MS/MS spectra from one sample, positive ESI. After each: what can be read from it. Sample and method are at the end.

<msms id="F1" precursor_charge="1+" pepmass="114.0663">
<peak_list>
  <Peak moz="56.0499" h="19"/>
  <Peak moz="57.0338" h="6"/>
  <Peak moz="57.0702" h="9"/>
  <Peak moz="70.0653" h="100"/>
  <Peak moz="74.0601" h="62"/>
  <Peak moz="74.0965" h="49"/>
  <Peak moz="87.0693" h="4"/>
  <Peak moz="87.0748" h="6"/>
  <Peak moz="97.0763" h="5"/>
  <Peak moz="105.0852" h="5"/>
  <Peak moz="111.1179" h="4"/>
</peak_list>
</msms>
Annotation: The ion is C4H8N3O+. This scan alone may not settle the call. Elutes at 17.5 min. Collision energy 53.

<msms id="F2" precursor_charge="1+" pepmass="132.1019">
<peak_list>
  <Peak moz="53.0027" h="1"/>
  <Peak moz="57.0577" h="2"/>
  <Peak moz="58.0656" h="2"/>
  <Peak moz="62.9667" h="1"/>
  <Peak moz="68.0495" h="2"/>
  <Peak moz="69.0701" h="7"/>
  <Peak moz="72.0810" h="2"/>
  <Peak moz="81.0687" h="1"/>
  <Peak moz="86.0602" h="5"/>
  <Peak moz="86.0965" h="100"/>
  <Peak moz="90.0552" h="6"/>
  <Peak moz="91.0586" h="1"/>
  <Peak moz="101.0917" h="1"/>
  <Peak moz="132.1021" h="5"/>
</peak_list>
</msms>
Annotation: [M+H]+ of C6H13NO2; a weak lead is Isoleucine, CCC(C)C(N)C(=O)O or something close to it. Class: Carboxylic acids and derivatives. Confidence 0.52. Elutes at 17.5 min. Collision energy 53.
Structure candidates for C6H13NO2 [M+H]+, most likely first: Isoleucine, CCC(C)C(N)C(=O)O (0.34) | Leucine, CC(C)CC(N)C(=O)O (0.09) | Norleucine, CCCCC(N)C(=O)O (0.03) | something else (0.54)
Assigned peaks: 132.1021 = C6H14NO2+ precursor | 90.0552 = C3H8NO2+ (loss of C3H6) | 86.0965 = C5H12N+ (loss of CH2O2) | 86.0602 = C4H8NO+ (loss of C2H6O) | 69.0701 = C5H9+ (loss of CH5NO2)

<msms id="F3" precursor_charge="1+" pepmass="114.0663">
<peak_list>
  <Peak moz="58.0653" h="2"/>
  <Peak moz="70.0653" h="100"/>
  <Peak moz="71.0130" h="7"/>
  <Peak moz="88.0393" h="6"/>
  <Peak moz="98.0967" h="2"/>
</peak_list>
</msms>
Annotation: The ion is C4H8N3O+. Possibly formed in the source. Elutes at 17.5 min. Collision energy 53.

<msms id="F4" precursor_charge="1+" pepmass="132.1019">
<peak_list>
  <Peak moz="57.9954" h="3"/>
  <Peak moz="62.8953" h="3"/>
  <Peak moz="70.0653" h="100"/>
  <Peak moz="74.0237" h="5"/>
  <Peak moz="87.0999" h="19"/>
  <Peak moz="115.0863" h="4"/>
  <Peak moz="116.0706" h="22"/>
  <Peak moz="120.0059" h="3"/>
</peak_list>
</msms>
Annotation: [M+H]+ of C6H13NO2; a weak lead is Leucine, CC(C)CC(N)C(=O)O or something close to it. Class: Carboxylic acids and derivatives. Confidence 0.55. Elutes at 17.6 min. Collision energy 53.
Structure candidates for C6H13NO2 [M+H]+, most likely first: Leucine, CC(C)CC(N)C(=O)O (0.55) | Isoleucine, CCC(C)C(N)C(=O)O (0.05) | something else (0.40)
Assigned peaks: 116.0706 = C5H10NO2+ (loss of CH4) | 74.0237 = C2H4NO2+ (loss of C4H10) | 70.0653 = C4H8N+ (loss of C2H6O2)

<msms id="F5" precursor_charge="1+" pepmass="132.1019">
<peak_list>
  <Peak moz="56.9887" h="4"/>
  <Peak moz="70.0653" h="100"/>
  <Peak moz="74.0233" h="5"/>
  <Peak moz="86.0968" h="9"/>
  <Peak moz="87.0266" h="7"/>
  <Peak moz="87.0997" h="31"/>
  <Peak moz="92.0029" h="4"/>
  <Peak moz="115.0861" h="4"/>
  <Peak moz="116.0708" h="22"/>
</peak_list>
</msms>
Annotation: [M+H]+ of C6H13NO2; a weak lead is Leucine, CC(C)CC(N)C(=O)O or something close to it. Class: Carboxylic acids and derivatives. Confidence 0.55. Elutes at 17.7 min. Collision energy 53.
Structure candidates for C6H13NO2 [M+H]+, most likely first: Leucine, CC(C)CC(N)C(=O)O (0.55) | Isoleucine, CCC(C)C(N)C(=O)O (0.05) | something else (0.40)
Assigned peaks: 116.0708 = C5H10NO2+ (loss of CH4) | 86.0968 = C5H12N+ (loss of CH2O2) | 74.0233 = C2H4NO2+ (loss of C4H10) | 70.0653 = C4H8N+ (loss of C2H6O2)

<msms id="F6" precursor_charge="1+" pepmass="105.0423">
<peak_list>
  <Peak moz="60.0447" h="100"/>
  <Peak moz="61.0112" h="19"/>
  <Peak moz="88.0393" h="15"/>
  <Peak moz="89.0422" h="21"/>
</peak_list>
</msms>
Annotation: The ion is C4H6N2Na+. Another ion of the same compound would help confirm this. Much of the strong signal is not assigned to this ion. Elutes at 17.8 min. Collision energy 53.

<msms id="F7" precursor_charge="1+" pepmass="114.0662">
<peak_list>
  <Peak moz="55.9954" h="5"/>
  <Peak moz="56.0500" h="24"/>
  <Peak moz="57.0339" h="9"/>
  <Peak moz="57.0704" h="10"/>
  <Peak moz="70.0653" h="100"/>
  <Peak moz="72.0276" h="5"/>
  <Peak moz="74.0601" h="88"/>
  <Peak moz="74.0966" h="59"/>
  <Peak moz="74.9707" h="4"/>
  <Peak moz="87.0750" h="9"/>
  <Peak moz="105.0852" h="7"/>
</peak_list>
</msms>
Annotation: The ion is C4H8N3O+. This scan alone may not settle the call. Elutes at 17.9 min. Collision energy 53.

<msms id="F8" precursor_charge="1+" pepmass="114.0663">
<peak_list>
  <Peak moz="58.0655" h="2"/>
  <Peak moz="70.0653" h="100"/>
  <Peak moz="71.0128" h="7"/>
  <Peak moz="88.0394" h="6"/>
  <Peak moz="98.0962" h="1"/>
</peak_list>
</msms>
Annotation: C4H8N3O+; most likely C4H7N3O as [M+H]+. No structure assigned. Elutes at 17.9 min. Collision energy 53.

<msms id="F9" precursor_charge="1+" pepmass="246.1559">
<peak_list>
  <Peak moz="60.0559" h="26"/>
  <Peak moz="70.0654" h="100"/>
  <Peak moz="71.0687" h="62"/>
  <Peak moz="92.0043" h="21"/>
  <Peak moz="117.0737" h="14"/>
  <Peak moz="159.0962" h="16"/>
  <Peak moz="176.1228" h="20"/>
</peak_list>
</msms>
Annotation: The ion is C9H20N5O3+. This scan alone may not settle the call. Much of the strong signal is not assigned to this ion. Elutes at 17.9 min. Collision energy 53.

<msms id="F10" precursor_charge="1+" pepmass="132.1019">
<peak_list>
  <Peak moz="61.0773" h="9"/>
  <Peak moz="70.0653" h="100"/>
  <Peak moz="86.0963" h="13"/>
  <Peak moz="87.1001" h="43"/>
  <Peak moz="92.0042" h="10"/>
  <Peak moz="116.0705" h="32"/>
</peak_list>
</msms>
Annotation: [M+H]+ of C6H13NO2; a weak lead is Leucine, CC(C)CC(N)C(=O)O or something close to it. Class: Carboxylic acids and derivatives. Confidence 0.55. Elutes at 18.1 min. Collision energy 53.
Structure candidates for C6H13NO2 [M+H]+, most likely first: Leucine, CC(C)CC(N)C(=O)O (0.55) | Isoleucine, CCC(C)C(N)C(=O)O (0.05) | something else (0.40)
Assigned peaks: 116.0705 = C5H10NO2+ (loss of CH4) | 86.0963 = C5H12N+ (loss of CH2O2) | 70.0653 = C4H8N+ (loss of C2H6O2)

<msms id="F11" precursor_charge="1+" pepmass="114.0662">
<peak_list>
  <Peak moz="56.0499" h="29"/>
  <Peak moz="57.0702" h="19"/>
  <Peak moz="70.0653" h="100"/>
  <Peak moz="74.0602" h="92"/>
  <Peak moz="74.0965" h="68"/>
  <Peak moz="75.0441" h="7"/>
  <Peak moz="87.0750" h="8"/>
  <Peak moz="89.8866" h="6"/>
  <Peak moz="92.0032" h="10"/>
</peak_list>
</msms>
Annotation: The ion is C4H8N3O+. This scan alone may not settle the call. Elutes at 18.2 min. Collision energy 53.

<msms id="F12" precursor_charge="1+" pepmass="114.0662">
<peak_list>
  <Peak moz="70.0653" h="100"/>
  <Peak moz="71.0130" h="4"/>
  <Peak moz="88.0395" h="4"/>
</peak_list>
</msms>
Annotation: C4H8N3O+; most likely C4H7N3O as [M+H]+. No structure assigned. Elutes at 18.3 min. Collision energy 53.

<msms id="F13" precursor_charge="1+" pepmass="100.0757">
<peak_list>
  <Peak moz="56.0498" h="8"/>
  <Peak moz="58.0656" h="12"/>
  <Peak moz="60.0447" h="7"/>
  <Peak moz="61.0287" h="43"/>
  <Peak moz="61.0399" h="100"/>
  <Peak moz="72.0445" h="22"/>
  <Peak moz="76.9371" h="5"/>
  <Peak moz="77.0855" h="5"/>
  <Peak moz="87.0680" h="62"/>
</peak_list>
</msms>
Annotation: The ion is C5H10NO+. Much of the strong signal is not assigned to this ion. Elutes at 18.3 min. Collision energy 53.

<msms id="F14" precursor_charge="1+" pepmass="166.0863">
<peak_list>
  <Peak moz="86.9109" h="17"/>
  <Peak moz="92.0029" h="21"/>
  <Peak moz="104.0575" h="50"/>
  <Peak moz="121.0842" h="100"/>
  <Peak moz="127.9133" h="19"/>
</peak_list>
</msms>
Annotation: Tentative composition C9H12NO2+. Much of the strong signal is not assigned to this ion. Elutes at 18.3 min. Collision energy 53.

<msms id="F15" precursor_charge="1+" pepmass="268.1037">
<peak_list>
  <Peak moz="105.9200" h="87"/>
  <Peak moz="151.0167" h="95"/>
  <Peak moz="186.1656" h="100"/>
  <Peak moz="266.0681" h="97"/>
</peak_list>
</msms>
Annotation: The ion is C10H14N5O4+. This scan alone may not settle the call. Much of the strong signal is not assigned to this ion. Elutes at 18.4 min. Collision energy 53.

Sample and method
Organism: Mus musculus
Mass spectrometer: Thermo Q Exactive Orbitrap
Preparation in this study: Duodenal content extracted with acetone/acetonitrile/methanol with amino acid internal standards; HILIC (ZIC-HILIC) LC-MS/MS on Q Exactive Orbitrap, polarity switching, data-dependent MS2; QC-based normalization.
Run details: dose: 3 µg per mouse; time: 4 h after injection; treatment: intracerebroventricular leptin; material: duodenum intestinal content; sample source: Intestinal content
Dataset: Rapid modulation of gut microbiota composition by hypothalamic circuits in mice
